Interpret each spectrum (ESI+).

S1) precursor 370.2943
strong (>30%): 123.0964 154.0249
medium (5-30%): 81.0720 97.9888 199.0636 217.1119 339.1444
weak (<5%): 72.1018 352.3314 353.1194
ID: Tentative composition C21H40NO4+. This scan alone may not settle the call. RT = 230 s

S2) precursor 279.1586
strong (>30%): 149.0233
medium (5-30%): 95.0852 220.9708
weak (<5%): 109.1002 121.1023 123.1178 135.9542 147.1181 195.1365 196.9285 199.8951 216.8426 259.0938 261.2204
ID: C16H23O4+; most likely C16H22O4 as [M+H]+. No structure assigned. Class: Benzene and substituted derivatives. (p = 0.94). RT = 192 s.
Chance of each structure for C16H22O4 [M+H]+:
0.30 Dibutyl phthalate, CCCCOC(=O)c1ccccc1C(=O)OCCCC
0.11 Diisobutyl phthalate, CC(C)COC(=O)c1ccccc1C(=O)OCC(C)C
0.08 MEHP, CCCCC(CC)COC(=O)c1ccccc1C(=O)O
0.05 Octyl hydrogen phthalate, CCCCCCCCOC(=O)c1ccccc1C(=O)O
0.46 other
Assigned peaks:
149.0233 = C8H5O3+ loss of C8H18O
95.0852 = C7H11+ loss of C9H12O4

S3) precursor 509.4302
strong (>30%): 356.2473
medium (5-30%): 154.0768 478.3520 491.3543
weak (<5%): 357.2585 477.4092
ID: Tentative composition C30H57N2O4+. This scan alone may not settle the call. RT = 214 s

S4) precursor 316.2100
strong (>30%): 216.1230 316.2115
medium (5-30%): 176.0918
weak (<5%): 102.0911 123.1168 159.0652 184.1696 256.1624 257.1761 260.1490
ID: Tentatively COC(=O)CCC(=O)OCCN1C(C)(C)CC(O)CC1(C)C (C16H29NO5, [M+H]+). (p = 0.64). RT = 187 s.
Chance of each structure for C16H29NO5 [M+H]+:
0.64 COC(=O)CCC(=O)OCCN1C(C)(C)CC(O)CC1(C)C
0.06 C=C(CC(=O)OC)OOCCN1C(C)(C)CC(O)CC1(C)C
0.03 COC(=O)CCC(=O)OCCN1C(C)(C)CCC(O)C1(C)C
0.27 other
Assigned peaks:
316.2115 = precursor
260.1490 = C12H22NO5+ loss of C4H8
216.1230 = C10H18NO4+ loss of C6H12O
176.0918 = C7H14NO4+ loss of C9H16O
159.0652 = C7H11O4+ loss of C9H19NO
123.1168 = C9H15+ loss of C7H15NO5
102.0911 = C5H12NO+

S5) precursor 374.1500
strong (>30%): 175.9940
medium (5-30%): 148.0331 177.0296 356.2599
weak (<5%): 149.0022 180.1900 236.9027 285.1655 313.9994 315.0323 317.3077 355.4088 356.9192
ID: Tentative composition C19H21FN3O4+. This scan alone may not settle the call. RT = 226 s

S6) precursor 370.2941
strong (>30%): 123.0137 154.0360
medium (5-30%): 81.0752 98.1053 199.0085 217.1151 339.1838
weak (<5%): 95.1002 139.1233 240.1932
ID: Tentative composition C21H40NO4+. This scan alone may not settle the call. Some main peaks are unassigned, so the spectrum may be mixed. RT = 251 s

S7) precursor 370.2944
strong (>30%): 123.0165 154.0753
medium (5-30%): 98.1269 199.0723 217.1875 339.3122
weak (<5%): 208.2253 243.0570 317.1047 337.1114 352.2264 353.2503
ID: Tentative composition C21H40NO4+. This scan alone may not settle the call. Some main peaks are unassigned, so the spectrum may be mixed. RT = 241 s

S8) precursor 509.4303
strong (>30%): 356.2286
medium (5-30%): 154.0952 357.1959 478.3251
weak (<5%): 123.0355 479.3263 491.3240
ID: Tentative composition C30H57N2O4+. This scan alone may not settle the call. Some main peaks are unassigned, so the spectrum may be mixed. RT = 203 s

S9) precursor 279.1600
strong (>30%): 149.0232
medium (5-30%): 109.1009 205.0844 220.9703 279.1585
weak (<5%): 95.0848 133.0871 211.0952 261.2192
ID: C16H23O4+; most likely C16H22O4 as [M+H]+. No structure assigned. Class: Benzene and substituted derivatives. (p = 0.94). RT = 216 s.
Chance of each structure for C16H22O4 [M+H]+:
0.30 Dibutyl phthalate, CCCCOC(=O)c1ccccc1C(=O)OCCCC
0.11 Diisobutyl phthalate, CC(C)COC(=O)c1ccccc1C(=O)OCC(C)C
0.08 MEHP, CCCCC(CC)COC(=O)c1ccccc1C(=O)O
0.05 Octyl hydrogen phthalate, CCCCCCCCOC(=O)c1ccccc1C(=O)O
0.46 other
Assigned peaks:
279.1585 = precursor
205.0844 = C12H13O3+ loss of C4H10O
149.0232 = C8H5O3+ loss of C8H18O
109.1009 = C8H13+ loss of C8H10O4

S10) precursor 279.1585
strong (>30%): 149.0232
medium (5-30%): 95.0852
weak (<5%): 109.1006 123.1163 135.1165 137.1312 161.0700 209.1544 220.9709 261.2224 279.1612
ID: [M+H]+ of C16H22O4; a weak lead is Dibutyl phthalate, CCCCOC(=O)c1ccccc1C(=O)OCCCC or something close to it. Class: Benzene and substituted derivatives. (p = 0.51). RT = 248 s.
Chance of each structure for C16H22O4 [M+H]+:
0.51 Dibutyl phthalate, CCCCOC(=O)c1ccccc1C(=O)OCCCC
0.07 Diisobutyl phthalate, CC(C)COC(=O)c1ccccc1C(=O)OCC(C)C
0.05 MEHP, CCCCC(CC)COC(=O)c1ccccc1C(=O)O
0.37 other
Assigned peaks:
279.1612 = precursor
149.0232 = C8H5O3+ loss of C8H18O
109.1006 = C8H13+ loss of C8H10O4
95.0852 = C7H11+ loss of C9H12O4

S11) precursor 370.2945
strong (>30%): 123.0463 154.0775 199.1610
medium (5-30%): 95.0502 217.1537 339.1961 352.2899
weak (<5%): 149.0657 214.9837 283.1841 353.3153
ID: Tentative composition C21H40NO4+. Some main peaks are unassigned, so the spectrum may be mixed. RT = 208 s

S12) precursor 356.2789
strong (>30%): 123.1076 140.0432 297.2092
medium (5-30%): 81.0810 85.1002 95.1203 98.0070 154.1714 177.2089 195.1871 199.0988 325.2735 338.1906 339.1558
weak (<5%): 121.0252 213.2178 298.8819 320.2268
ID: Tentative composition C20H38NO4+. Some main peaks are unassigned, so the spectrum may be mixed. RT = 243 s

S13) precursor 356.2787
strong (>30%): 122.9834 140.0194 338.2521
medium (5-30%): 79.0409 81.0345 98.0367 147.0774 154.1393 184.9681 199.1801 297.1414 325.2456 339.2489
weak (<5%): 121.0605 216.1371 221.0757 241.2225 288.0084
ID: Tentative composition C20H38NO4+. This scan alone may not settle the call. Some main peaks are unassigned, so the spectrum may be mixed. RT = 233 s

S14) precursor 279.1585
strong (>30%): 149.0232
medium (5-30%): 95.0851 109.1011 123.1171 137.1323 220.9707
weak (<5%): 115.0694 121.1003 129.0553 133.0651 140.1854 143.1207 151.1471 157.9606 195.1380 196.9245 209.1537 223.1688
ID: C16H23O4+; most likely C16H22O4 as [M+H]+. No structure assigned. Class: Benzene and substituted derivatives. (p = 0.91). RT = 237 s.
Chance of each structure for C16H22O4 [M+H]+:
0.30 Dibutyl phthalate, CCCCOC(=O)c1ccccc1C(=O)OCCCC
0.11 Diisobutyl phthalate, CC(C)COC(=O)c1ccccc1C(=O)OCC(C)C
0.08 MEHP, CCCCC(CC)COC(=O)c1ccccc1C(=O)O
0.05 Octyl hydrogen phthalate, CCCCCCCCOC(=O)c1ccccc1C(=O)O
0.46 other
Assigned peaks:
149.0232 = C8H5O3+ loss of C8H18O
137.1323 = C10H17+ loss of C6H6O4
123.1171 = C9H15+ loss of C7H8O4
109.1011 = C8H13+ loss of C8H10O4
95.0851 = C7H11+ loss of C9H12O4

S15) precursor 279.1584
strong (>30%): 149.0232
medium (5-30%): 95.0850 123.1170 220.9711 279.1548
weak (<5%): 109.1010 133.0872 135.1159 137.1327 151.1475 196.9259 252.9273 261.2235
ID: C16H23O4+; most likely C16H22O4 as [M+H]+. No structure assigned. Class: Benzene and substituted derivatives. (p = 0.94). RT = 227 s.
Chance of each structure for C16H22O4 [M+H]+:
0.30 Dibutyl phthalate, CCCCOC(=O)c1ccccc1C(=O)OCCCC
0.11 Diisobutyl phthalate, CC(C)COC(=O)c1ccccc1C(=O)OCC(C)C
0.08 MEHP, CCCCC(CC)COC(=O)c1ccccc1C(=O)O
0.05 Octyl hydrogen phthalate, CCCCCCCCOC(=O)c1ccccc1C(=O)O
0.46 other
Assigned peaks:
149.0232 = C8H5O3+ loss of C8H18O
123.1170 = C9H15+ loss of C7H8O4
95.0850 = C7H11+ loss of C9H12O4

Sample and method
MS platform: LTQ Velos ETD
Method: LC-MS/MS lipidomics, positive mode
Run type: pooled QC
Study: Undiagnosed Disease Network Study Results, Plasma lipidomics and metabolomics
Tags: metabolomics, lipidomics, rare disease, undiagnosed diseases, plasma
